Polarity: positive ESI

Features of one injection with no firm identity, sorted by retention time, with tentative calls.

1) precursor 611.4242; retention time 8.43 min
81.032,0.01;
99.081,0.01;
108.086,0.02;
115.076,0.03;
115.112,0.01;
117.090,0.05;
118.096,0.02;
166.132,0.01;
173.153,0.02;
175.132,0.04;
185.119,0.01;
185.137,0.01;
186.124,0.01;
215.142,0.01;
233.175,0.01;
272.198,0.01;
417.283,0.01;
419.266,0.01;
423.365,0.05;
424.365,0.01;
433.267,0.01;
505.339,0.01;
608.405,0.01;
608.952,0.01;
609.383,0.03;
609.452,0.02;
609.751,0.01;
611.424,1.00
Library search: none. No formula scored well. Small ions: 173.153 C10H21O2+, 115.112 C7H15O+, 99.081 C6H11O+.

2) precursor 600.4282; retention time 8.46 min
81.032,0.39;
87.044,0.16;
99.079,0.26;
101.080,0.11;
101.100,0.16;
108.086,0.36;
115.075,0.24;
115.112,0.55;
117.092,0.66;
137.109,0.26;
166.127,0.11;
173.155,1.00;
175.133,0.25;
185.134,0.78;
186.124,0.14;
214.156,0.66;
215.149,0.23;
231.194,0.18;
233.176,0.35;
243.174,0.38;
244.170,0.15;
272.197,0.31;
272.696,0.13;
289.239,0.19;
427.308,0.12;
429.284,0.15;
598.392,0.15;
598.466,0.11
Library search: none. No formula scored well. Small ions: 115.112 C7H15O+, 115.075 C6H11O2+, 87.044 C4H7O2+.

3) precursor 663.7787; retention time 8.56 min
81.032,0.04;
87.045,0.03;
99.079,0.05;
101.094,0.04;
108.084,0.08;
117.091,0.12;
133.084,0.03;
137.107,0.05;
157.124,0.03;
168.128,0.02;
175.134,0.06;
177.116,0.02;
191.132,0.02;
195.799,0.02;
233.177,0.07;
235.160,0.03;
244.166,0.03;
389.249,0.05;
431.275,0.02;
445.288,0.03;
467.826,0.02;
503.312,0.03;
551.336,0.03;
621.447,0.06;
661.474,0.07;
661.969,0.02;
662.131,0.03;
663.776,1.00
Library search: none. No formula scored well. Small ions: 137.107 C8H13N2+, 117.091 C6H13O2+.

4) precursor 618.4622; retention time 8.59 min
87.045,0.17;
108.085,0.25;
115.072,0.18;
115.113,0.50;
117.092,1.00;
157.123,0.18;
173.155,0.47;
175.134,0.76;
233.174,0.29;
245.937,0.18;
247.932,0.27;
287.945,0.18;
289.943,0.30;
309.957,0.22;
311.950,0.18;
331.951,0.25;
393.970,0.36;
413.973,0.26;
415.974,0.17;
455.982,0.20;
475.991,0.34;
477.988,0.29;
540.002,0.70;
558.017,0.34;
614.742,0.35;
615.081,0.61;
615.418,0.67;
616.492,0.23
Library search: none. No formula scored well. Small ions: 157.123 C9H17O2+, 87.045 C4H7O2+.

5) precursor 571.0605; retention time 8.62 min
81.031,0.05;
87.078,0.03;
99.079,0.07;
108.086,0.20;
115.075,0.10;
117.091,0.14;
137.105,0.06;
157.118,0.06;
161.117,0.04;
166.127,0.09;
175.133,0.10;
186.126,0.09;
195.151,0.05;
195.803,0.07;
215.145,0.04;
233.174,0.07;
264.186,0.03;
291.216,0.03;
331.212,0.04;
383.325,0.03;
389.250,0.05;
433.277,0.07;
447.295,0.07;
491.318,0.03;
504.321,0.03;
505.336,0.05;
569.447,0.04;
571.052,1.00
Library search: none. No formula scored well. Small ions: 161.117 C8H17O3+, 117.091 C6H13O2+, 115.075 C6H11O2+.

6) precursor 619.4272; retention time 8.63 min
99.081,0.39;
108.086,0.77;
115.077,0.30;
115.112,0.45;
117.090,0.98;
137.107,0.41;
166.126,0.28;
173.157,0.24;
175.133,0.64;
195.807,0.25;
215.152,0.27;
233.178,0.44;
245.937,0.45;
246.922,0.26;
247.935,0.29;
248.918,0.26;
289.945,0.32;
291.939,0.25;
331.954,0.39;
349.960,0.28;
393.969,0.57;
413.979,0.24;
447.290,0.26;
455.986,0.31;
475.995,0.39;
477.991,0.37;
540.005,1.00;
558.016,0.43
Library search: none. No formula scored well. Small ions: 137.107 C8H13N2+, 115.112 C7H15O+, 99.081 C6H11O+.

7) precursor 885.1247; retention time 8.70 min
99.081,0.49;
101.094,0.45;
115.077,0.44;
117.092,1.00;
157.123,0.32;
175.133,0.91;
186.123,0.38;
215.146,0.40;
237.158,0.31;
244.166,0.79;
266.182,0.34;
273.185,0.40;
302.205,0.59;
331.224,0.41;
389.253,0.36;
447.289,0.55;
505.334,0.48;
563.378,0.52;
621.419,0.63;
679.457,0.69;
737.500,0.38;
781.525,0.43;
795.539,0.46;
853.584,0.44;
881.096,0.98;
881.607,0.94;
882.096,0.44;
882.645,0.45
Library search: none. No formula scored well. Small ions: 157.123 C9H17O2+, 99.081 C6H11O+.

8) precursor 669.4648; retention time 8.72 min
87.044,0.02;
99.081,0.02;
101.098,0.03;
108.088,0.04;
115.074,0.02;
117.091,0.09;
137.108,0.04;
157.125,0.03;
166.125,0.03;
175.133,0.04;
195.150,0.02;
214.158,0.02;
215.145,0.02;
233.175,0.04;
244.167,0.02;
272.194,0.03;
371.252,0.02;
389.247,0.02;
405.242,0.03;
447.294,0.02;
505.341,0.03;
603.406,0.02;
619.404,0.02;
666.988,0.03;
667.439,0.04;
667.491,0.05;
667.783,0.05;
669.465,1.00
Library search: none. No formula scored well. Small ions: 137.108 C8H13N2+, 117.091 C6H13O2+, 99.081 C6H11O+, 87.044 C4H7O2+.

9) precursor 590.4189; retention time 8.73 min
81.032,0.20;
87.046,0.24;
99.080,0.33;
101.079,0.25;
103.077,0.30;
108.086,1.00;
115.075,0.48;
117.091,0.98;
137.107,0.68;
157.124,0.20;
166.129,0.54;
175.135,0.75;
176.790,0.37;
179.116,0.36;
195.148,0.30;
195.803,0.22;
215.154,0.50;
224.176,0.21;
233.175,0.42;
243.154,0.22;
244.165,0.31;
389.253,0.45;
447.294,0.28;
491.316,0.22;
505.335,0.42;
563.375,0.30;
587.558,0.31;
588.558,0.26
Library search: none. No formula scored well. Small ions: 137.107 C8H13N2+, 117.091 C6H13O2+, 99.080 C6H11O+.

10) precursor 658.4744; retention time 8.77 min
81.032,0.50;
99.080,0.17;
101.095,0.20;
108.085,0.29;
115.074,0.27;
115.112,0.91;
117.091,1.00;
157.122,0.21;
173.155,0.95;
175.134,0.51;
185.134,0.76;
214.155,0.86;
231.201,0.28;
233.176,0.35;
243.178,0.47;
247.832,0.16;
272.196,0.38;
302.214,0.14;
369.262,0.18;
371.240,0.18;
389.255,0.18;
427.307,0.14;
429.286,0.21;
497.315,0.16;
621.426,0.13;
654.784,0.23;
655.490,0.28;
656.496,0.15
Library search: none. No formula scored well. Small ions: 157.122 C9H17O2+, 117.091 C6H13O2+, 115.112 C7H15O+, 99.080 C6H11O+.

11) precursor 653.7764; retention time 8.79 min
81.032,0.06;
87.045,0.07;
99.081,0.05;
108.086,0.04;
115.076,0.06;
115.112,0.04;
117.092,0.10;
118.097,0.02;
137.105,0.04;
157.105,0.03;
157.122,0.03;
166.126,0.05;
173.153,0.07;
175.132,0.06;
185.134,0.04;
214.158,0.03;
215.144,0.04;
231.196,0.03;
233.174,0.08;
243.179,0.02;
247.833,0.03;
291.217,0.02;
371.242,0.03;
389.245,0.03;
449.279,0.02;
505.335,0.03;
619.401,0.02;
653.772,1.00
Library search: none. No formula scored well. Small ions: 173.153 C10H21O2+, 115.112 C7H15O+, 115.076 C6H11O2+.

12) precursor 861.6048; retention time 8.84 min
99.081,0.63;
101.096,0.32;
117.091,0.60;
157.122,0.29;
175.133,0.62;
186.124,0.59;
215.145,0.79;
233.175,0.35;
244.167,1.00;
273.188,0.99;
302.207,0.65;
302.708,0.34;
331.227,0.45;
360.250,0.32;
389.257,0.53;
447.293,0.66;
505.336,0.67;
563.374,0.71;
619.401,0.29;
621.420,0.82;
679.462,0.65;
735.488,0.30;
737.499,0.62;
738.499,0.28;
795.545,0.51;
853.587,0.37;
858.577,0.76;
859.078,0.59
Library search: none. No formula scored well. Small ions: 157.122 C9H17O2+, 117.091 C6H13O2+, 101.096 C6H13O+.

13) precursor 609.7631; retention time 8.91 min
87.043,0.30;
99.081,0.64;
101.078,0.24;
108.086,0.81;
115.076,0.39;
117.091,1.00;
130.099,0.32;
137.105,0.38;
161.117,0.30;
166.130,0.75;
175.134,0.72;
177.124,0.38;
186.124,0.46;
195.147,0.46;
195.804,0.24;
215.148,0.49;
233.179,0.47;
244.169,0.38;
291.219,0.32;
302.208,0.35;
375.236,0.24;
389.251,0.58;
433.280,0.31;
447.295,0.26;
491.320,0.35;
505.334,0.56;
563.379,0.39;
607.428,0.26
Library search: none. No formula scored well. Small ions: 117.091 C6H13O2+, 99.081 C6H11O+, 87.043 C4H7O2+.

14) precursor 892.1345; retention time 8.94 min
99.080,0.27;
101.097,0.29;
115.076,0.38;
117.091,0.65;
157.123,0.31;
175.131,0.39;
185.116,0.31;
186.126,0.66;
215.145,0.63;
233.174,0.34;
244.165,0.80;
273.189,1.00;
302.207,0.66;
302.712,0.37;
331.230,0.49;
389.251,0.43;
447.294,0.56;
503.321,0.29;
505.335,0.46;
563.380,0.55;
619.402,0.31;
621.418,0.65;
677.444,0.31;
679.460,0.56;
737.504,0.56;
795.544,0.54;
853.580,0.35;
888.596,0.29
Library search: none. No formula scored well. Small ions: 157.123 C9H17O2+, 117.091 C6H13O2+.

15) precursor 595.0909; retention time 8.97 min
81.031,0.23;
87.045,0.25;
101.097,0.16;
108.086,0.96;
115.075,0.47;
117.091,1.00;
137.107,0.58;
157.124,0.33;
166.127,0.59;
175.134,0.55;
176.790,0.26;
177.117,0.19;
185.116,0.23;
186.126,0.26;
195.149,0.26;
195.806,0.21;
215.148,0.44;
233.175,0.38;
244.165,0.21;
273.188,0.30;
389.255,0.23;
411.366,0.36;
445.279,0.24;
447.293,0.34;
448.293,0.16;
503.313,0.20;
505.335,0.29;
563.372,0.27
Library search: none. No formula scored well. Small ions: 137.107 C8H13N2+, 117.091 C6H13O2+, 87.045 C4H7O2+.

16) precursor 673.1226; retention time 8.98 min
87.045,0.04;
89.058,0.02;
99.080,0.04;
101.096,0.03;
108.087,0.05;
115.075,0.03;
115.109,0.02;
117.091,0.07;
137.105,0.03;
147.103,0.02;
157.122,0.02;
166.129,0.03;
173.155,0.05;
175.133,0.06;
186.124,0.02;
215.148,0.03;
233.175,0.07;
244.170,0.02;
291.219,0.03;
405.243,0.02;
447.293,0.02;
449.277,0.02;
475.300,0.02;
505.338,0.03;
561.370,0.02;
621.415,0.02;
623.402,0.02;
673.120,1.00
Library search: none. No formula scored well. Small ions: 157.122 C9H17O2+, 117.091 C6H13O2+, 115.075 C6H11O2+, 101.096 C6H13O+, 99.080 C6H11O+.

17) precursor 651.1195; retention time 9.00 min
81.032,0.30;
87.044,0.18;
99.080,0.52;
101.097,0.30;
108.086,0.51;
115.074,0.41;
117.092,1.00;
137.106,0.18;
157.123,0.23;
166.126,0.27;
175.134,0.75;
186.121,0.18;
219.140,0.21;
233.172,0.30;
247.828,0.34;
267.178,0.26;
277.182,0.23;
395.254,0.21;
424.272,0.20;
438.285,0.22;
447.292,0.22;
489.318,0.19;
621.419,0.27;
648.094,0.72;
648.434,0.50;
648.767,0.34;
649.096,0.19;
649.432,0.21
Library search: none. No formula scored well. Small ions: 101.097 C6H13O+, 99.080 C6H11O+, 87.044 C4H7O2+.

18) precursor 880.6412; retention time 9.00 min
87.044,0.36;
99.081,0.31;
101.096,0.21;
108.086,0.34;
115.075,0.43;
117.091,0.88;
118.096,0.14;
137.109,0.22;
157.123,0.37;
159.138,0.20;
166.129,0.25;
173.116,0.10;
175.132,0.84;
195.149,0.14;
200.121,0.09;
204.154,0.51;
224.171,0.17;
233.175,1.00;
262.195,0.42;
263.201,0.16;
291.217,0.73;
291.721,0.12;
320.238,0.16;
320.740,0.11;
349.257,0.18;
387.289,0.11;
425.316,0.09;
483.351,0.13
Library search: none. No formula scored well. Small ions: 159.138 C9H19O2+, 117.091 C6H13O2+, 115.075 C6H11O2+, 99.081 C6H11O+, 87.044 C4H7O2+.

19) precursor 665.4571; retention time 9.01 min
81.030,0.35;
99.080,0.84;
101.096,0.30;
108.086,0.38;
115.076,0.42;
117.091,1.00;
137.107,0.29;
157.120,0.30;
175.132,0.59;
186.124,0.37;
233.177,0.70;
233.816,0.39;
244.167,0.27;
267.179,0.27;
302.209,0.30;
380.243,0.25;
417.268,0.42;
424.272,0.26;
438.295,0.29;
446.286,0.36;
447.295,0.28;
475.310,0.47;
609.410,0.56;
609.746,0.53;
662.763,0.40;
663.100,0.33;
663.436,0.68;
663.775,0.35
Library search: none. No formula scored well. Small ions: 137.107 C8H13N2+, 117.091 C6H13O2+, 101.096 C6H13O+, 99.080 C6H11O+.
